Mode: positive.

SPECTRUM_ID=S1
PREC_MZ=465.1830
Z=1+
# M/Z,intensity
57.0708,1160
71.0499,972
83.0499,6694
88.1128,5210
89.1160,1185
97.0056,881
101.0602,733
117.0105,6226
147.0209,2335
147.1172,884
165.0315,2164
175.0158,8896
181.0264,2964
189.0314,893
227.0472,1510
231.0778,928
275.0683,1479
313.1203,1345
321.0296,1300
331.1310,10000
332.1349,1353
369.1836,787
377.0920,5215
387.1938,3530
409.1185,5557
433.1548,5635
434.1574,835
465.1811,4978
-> Tentative composition C20H35O8P2+. This ion alone may not settle the call. RT 2.1 min.
Annotated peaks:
  57.0708 C4H9+
  71.0499 C4H7O+
  83.0499 C5H7O+
  97.0056 CH6O3P+
  101.0602 C5H9O2+
  147.0209 C5H8O3P+
  147.1172 C11H15+
  165.0315 C5H10O4P+
  175.0158 C6H8O4P+
  181.0264 C5H10O5P+
  189.0314 C7H10O4P+
  227.0472 C10H12O4P+
  231.0778 C10H16O4P+
  313.1203 C15H22O5P+
  321.0296 C11H15O7P2+
  369.1836 C19H30O5P+
  377.0920 C15H23O7P2+
  409.1185 C16H27O8P2+
  433.1548 C19H31O7P2+
  465.1811 C20H35O8P2+ precursor

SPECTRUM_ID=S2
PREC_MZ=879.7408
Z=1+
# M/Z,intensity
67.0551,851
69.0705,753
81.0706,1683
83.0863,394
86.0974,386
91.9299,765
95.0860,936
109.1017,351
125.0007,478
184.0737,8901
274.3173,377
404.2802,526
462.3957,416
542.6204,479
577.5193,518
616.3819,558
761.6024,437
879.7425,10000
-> By mass alone: 95.0860 C7H11+, 81.0706 C6H9+, 69.0705 C5H9+, 67.0551 C5H7+. Formula: undetermined. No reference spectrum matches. RT 6.9 min.

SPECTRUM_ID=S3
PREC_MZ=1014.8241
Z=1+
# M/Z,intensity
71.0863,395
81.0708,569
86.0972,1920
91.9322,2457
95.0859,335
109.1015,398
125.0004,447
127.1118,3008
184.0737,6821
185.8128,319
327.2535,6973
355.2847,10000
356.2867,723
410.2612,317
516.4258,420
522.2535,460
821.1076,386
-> By mass alone: 86.0972 C5H12N+, 81.0708 C6H9+. Formula: undetermined. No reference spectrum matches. RT 10.5 min.

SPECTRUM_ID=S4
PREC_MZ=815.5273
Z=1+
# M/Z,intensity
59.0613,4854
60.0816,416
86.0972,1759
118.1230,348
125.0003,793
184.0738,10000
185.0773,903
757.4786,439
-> By mass alone: 86.0972 C5H12N+, 59.0613 C2H7N2+. Formula: undetermined. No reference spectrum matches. RT 9.7 min.

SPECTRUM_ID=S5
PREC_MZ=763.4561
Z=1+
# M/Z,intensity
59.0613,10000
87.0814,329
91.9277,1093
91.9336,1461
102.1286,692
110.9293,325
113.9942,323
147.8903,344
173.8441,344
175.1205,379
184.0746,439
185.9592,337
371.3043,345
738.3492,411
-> By mass alone: 102.1286 C6H16N+, 59.0613 C2H7N2+. Formula: undetermined. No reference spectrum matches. RT 6.0 min.

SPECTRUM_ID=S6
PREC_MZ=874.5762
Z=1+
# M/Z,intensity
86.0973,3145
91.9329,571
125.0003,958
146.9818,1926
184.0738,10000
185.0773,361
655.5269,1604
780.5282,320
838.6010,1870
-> Precursor loses HCl to 838.6010. By mass alone: 86.0973 C5H12N+. Formula: undetermined. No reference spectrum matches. RT 12.0 min.

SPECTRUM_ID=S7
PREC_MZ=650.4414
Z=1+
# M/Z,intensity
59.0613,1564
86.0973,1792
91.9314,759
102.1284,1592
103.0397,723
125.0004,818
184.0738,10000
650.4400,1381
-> A weak lead: PC 25:1;O, C33H65NO9P, [M]+. RT 4.5 min.
Annotated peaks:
  86.0973 C5H12N+
  102.1284 C6H16N+
  103.0397 C4H7O3+
  125.0004 C2H6O4P+
  184.0738 C5H15NO4P+
  650.4400 C33H65NO9P+ precursor

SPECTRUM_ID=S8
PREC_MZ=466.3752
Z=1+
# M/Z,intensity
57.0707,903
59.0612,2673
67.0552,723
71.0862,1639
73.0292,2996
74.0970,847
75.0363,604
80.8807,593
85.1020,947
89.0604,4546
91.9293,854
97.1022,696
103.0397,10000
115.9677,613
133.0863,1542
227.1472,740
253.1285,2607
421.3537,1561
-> Precursor loses CH3NO to 421.3537. By mass alone: 103.0397 C4H7O3+, 97.1022 C7H13+, 89.0604 C4H9O2+, 85.1020 C6H13+, 74.0970 C4H12N+, 73.0292 C3H5O2+, 71.0862 C5H11+, 67.0552 C5H7+, 59.0612 C2H7N2+, 57.0707 C4H9+. Tentative formulas, best first: C24H52NO7+ (score 0.45, explains 75%). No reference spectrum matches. RT 5.5 min.

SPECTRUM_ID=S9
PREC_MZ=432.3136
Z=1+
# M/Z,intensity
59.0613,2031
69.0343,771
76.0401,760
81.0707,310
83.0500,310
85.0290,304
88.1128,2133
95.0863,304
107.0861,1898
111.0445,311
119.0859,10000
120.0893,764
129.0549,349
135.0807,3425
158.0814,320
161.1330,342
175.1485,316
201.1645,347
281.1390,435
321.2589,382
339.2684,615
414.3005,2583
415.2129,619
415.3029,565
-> Tentative composition C26H42NO4+. A better scan would help confirm this. RT 2.0 min.
Annotated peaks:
  69.0343 C4H5O+
  76.0401 C2H6NO2+
  88.1128 C5H14N+
  107.0861 C8H11+
  119.0859 C9H11+
  135.0807 C9H11O+
  339.2684 C24H35O+
  414.3005 C26H40NO3+

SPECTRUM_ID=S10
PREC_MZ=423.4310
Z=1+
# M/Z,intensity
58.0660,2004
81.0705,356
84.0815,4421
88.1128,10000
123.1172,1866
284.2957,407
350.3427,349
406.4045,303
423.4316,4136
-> Likely N-(2,2,6,6-tetramethylpiperidin-4-yl)octadecanamide, CCCCCCCCCCCCCCCCCC(=O)NC1CC(C)(C)NC(C)(C)C1 or a close isomer (C27H54N2O, [M+H]+). RT 5.3 min.
Structure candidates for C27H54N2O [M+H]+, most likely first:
  N-(2,2,6,6-tetramethylpiperidin-4-yl)octadecanamide, CCCCCCCCCCCCCCCCCC(=O)NC1CC(C)(C)NC(C)(C)C1 (0.74)
  something else (0.26)
Annotated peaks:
  58.0660 C3H8N+
  84.0815 C5H10N+
  88.1128 C5H14N+
  123.1172 C9H15+
  284.2957 C18H38NO+
  423.4316 C27H55N2O+ precursor

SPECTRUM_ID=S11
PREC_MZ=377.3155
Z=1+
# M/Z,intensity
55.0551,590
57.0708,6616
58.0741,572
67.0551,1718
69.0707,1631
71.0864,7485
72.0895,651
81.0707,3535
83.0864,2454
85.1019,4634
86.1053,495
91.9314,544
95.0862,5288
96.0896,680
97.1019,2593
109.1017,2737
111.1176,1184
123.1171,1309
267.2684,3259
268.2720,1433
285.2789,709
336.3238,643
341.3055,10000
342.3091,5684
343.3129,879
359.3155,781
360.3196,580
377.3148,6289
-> Tentative formulas, best first: C21H46O3P+ (score 0.58, explains 91%). Top candidate: [M+H]+ of C21H45O3P. Assuming C21H46O3P+: fragments: 123.1171 C9H15+, 111.1176 C8H15+, 109.1017 C8H13+, 97.1019 C7H13+, 95.0862 C7H11+, 85.1019 C6H13+, 83.0864 C6H11+, 81.0707 C6H9+, 71.0864 C5H11+, 69.0707 C5H9+, 67.0551 C5H7+, 57.0708 C4H9+, 55.0551 C4H7+. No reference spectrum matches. RT 6.6 min.

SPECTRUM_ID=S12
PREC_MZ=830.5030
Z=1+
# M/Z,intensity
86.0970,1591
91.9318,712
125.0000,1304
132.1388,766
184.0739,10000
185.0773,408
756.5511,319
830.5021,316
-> By mass alone: 132.1388 C7H18NO+, 86.0970 C5H12N+. Formula: undetermined. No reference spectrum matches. RT 9.8 min.

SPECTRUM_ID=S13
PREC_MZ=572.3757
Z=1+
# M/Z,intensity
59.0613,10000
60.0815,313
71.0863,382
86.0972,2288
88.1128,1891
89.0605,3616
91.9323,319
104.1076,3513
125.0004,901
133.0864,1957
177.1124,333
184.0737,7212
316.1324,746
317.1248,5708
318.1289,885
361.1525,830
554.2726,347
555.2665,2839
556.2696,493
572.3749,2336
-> The ion is C30H55NO7P+. RT 4.0 min.
Annotated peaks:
  86.0972 C5H12N+
  88.1128 C5H14N+
  104.1076 C5H14NO+
  125.0004 C2H6O4P+
  184.0737 C5H15NO4P+
  316.1324 C14H23NO5P+
  572.3749 C30H55NO7P+ precursor

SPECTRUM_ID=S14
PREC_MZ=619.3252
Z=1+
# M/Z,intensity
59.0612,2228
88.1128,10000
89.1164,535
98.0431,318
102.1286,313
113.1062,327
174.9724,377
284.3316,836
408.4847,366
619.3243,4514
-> By mass alone: 88.1128 C5H14N+, 59.0612 C2H7N2+. Formula: undetermined. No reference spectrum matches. RT 5.3 min.

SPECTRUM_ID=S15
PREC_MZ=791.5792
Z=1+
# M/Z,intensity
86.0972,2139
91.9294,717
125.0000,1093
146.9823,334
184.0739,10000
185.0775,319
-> A weak lead: PC O-38:7, C46H80NO7P, [M+H]+. The selected precursor is its M+1 isotope peak. RT 12.0 min.

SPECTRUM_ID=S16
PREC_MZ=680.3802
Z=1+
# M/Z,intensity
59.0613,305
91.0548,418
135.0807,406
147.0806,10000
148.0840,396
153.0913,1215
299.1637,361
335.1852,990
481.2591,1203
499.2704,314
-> Tentative composition C39H54NO9+. RT 5.3 min.
Annotated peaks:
  91.0548 C7H7+
  135.0807 C9H11O+
  147.0806 C10H11O+
  153.0913 C9H13O2+
  335.1852 C19H27O5+
  481.2591 C29H37O6+

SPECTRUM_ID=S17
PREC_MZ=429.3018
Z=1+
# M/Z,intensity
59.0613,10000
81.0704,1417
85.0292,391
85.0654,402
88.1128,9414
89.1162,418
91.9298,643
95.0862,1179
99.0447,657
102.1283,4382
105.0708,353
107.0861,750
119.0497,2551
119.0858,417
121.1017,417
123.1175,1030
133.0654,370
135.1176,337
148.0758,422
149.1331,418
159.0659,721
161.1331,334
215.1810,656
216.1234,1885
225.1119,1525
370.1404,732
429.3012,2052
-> By mass alone: 123.1175 C9H15+, 107.0861 C8H11+, 102.1283 C6H16N+, 95.0862 C7H11+, 88.1128 C5H14N+, 81.0704 C6H9+, 59.0613 C2H7N2+. Formula: undetermined. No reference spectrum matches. RT 2.0 min.

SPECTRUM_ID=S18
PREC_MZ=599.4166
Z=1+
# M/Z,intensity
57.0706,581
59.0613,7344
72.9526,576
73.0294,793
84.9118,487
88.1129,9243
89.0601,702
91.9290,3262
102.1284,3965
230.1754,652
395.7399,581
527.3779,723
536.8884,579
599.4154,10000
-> By mass alone: 102.1284 C6H16N+, 89.0601 C4H9O2+, 88.1129 C5H14N+, 73.0294 C3H5O2+, 59.0613 C2H7N2+, 57.0706 C4H9+. Formula: undetermined. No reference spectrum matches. RT 6.4 min.

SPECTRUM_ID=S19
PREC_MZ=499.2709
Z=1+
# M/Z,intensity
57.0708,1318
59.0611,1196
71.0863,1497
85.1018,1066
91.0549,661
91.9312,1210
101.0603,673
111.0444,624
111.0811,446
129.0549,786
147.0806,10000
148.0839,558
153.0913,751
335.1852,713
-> By mass alone: 91.0549 C7H7+, 85.1018 C6H13+, 71.0863 C5H11+, 59.0611 C2H7N2+, 57.0708 C4H9+. Tentative formulas, best first: C30H35N4O3+ (score 0.09, explains 87%); C22H39N6O5S+ (score 0.08, explains 92%). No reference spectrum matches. RT 5.3 min.

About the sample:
Organism or sample type: Homo sapiens
MS platform: Q-Exactive
Preparation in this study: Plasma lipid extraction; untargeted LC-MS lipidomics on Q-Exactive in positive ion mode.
Method: positive mode LC-MS, Q-Exactive
Material: plasma
Clinical group: early-stage lung cancer
Dataset: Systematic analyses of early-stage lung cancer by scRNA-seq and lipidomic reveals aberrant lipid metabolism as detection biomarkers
